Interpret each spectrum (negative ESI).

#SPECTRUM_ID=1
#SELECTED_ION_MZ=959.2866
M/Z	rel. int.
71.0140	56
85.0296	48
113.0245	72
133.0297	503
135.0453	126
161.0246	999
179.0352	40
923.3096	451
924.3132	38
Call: Neutral losses: HCl to 923.3096. By mass alone: 113.0245 C5H5O3-, 71.0140 C3H3O2-. No formula scored well. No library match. CE 27.5.

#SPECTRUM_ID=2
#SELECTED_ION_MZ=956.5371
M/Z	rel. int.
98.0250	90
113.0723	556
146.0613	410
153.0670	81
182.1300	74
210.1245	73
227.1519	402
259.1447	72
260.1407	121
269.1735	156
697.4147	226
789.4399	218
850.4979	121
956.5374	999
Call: By mass alone: 153.0670 C7H9N2O2-, 113.0723 C5H9N2O-, 98.0250 C4H4NO2-. No formula scored well. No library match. CE 27.5.

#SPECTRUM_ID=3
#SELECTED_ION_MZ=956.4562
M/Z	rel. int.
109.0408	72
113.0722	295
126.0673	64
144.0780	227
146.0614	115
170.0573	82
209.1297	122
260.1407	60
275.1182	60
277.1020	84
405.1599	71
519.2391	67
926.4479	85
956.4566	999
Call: Neutral losses: CH2O to 926.4479. By mass alone: 170.0573 C6H8N3O3-, 144.0780 C5H10N3O2-, 126.0673 C5H8N3O-, 113.0722 C5H9N2O-, 109.0408 C5H5N2O-. No formula scored well. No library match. CE 27.5.

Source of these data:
Organism listed for the study: Leonurus japonicus
MS platform: Q Exactive
Data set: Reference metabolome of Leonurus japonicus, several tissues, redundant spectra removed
